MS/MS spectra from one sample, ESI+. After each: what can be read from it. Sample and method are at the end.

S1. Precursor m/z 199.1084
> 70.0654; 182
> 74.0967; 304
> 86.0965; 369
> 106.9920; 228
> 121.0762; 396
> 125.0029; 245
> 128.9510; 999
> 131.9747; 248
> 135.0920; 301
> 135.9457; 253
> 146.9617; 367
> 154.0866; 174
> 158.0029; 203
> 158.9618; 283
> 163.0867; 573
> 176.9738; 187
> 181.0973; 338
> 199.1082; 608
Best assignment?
Tentative composition C9H15N2O3+. Eluted at 0.5 min.

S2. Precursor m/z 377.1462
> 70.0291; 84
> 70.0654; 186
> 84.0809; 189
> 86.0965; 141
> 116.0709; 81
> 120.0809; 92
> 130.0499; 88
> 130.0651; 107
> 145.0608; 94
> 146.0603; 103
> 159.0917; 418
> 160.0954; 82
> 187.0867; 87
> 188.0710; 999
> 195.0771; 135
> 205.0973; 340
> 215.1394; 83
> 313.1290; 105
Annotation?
[M+H]+ of C17H20N4O6; probably NC(CC(=O)O)C(=O)NCC(=O)NC(Cc1c[nH]c2ccccc12)C(=O)O or a near isomer. Confidence 0.71. Eluted at 2.2 min.
Structure candidates for C17H20N4O6 [M+H]+, most likely first: NC(CC(=O)O)C(=O)NCC(=O)NC(Cc1c[nH]c2ccccc12)C(=O)O (0.71); something else (0.29)
Fragment ions: m/z 70.0291 C3H4NO+; m/z 70.0654 C4H8N+; m/z 84.0809 C5H10N+; m/z 86.0965 C5H12N+; m/z 116.0709 C5H10NO2+; m/z 120.0809 C8H10N+; m/z 130.0499 C5H8NO3+; m/z 130.0651 C9H8N+; m/z 145.0608 C5H9N2O3+; m/z 146.0603 C9H8NO+; m/z 159.0917 C10H11N2+; m/z 187.0867 C11H11N2O+ loss of C6H10N2O5; m/z 188.0710 C11H10NO2+ loss of C6H11N3O4; m/z 195.0771 C9H11N2O3+ loss of C8H10N2O3; m/z 205.0973 C11H13N2O2+ loss of C6H8N2O4; m/z 313.1290 C16H17N4O3+ loss of CH2O2 + H2O

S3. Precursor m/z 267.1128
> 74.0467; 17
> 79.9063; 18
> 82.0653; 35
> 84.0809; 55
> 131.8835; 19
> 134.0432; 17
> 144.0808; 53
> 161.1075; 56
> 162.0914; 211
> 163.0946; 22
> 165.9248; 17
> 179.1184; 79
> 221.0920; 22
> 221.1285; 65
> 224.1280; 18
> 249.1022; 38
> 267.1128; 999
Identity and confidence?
Mass differences fit H2O to 249.1022. Low-mass fragments fit 161.1075 C10H13N2+, 144.0808 C10H10N+, 84.0809 C5H10N+, 82.0653 C5H8N+. Commonly read as 84.0809 (lysine or pipecolate immonium), though other structures fit. No confident formula. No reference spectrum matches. Eluted at 2.5 min.

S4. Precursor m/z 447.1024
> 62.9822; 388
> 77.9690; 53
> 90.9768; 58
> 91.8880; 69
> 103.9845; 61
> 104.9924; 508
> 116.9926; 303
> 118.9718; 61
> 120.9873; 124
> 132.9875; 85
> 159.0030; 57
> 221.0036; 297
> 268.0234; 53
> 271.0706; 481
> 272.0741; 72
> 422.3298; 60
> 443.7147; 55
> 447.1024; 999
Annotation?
Mass differences fit C6H8O6 to 271.0706. No confident formula. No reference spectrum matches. Eluted at 3.9 min.

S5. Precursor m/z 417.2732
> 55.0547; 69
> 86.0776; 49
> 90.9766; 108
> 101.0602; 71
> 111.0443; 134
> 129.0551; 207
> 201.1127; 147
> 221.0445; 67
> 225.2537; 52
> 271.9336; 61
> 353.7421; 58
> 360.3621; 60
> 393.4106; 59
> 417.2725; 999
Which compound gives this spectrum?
Ion C22H38N2NaO4+, likely [M+Na]+ of C22H38N2O4; structure open. This ion alone may not settle the call. Confidence 0.78. Eluted at 3.8 min.
Fragment ions: m/z 55.0547 C4H7+; m/z 101.0602 C5H9O2+; m/z 111.0443 C6H7O2+; m/z 129.0551 C6H9O3+; m/z 201.1127 C10H17O4+; m/z 417.2725 precursor

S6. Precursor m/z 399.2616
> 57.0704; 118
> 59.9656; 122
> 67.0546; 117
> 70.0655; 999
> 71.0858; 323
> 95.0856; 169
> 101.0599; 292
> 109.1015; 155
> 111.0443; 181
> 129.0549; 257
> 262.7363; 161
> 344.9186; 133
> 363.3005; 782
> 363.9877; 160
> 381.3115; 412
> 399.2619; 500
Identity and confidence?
Tentative composition C22H36N2NaO3+. This ion alone may not settle the call. Confidence 0.89. Eluted at 3.9 min.
Fragment ions: m/z 57.0704 C4H9+; m/z 67.0546 C5H7+; m/z 70.0655 C4H8N+; m/z 71.0858 C5H11+; m/z 95.0856 C7H11+; m/z 101.0599 C5H9O2+; m/z 109.1015 C8H13+; m/z 111.0443 C6H7O2+; m/z 129.0549 C6H9O3+; m/z 399.2619 precursor

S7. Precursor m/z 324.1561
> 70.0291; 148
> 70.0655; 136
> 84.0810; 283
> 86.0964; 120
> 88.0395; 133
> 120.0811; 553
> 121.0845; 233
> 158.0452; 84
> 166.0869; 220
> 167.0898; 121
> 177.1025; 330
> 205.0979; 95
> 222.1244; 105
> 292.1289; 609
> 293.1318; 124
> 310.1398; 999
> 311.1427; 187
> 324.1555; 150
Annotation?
Mass differences fit CH4O to 292.1289. Low-mass fragments fit 120.0811 C8H10N+, 88.0395 C3H6NO2+, 86.0964 C5H12N+, 84.0810 C5H10N+, 70.0655 C4H8N+, 70.0291 C3H4NO+. Commonly read as 120.0811 (phenylalanine immonium), 84.0810 (lysine or pipecolate immonium), though other structures fit. Tentative formulas, best first: C15H22N3O5+ (score 0.40, explains 85%). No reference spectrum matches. Eluted at 2.5 min.

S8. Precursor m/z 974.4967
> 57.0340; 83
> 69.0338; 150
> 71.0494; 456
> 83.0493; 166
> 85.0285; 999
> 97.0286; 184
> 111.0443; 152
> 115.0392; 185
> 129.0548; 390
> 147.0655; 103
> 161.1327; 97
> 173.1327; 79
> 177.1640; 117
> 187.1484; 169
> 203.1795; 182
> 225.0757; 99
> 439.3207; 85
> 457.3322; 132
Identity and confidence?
Tentatively CC1OC(OC2C(OC(=O)C34CCC(C)(C)CC3C3=CCC5C6(C)CC(O)C(OC7OC(C(=O)O)C(O)C(O)C7O)C(C)(C(=O)O)C6CCC5(C)C3(C)CC4)OCC(O)C2O)C(O)C(O)C1O or a related isomer (C47H72O20, [M+NH4]+). Class: Prenol lipids. Confidence 0.52. Eluted at 3.7 min.
Structure candidates for C47H72O20 [M+NH4]+, most likely first: CC1OC(OC2C(OC(=O)C34CCC(C)(C)CC3C3=CCC5C6(C)CC(O)C(OC7OC(C(=O)O)C(O)C(O)C7O)C(C)(C(=O)O)C6CCC5(C)C3(C)CC4)OCC(O)C2O)C(O)C(O)C1O (0.39); something else (0.61)
Fragment ions: m/z 57.0340 C3H5O+; m/z 69.0338 C4H5O+; m/z 71.0494 C4H7O+; m/z 83.0493 C5H7O+; m/z 85.0285 C4H5O2+; m/z 97.0286 C5H5O2+; m/z 111.0443 C6H7O2+; m/z 115.0392 C5H7O3+; m/z 129.0548 C6H9O3+; m/z 147.0655 C6H11O4+; m/z 161.1327 C12H17+; m/z 173.1327 C13H17+; m/z 177.1640 C13H21+; m/z 187.1484 C14H19+; m/z 203.1795 C15H23+; m/z 225.0757 C11H13O5+; m/z 439.3207 C29H43O3+; m/z 457.3322 C29H45O4+

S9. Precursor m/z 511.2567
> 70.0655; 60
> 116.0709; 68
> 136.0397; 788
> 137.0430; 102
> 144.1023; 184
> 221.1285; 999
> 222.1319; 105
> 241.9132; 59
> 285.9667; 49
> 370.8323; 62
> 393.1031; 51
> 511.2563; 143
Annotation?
Low-mass fragments fit 144.1023 C7H14NO2+, 116.0709 C5H10NO2+, 70.0655 C4H8N+. No confident formula. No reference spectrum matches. Eluted at 3.0 min.

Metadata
Species: Mus musculus
Acquired on: Q Exactive
Preparation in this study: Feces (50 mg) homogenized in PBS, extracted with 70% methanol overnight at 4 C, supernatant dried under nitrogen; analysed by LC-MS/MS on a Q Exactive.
Sample: treatment: mono-colonized with Bifidobacterium breve; material: feces
Project: Mono-Colonized GF Reporter Mice
Repository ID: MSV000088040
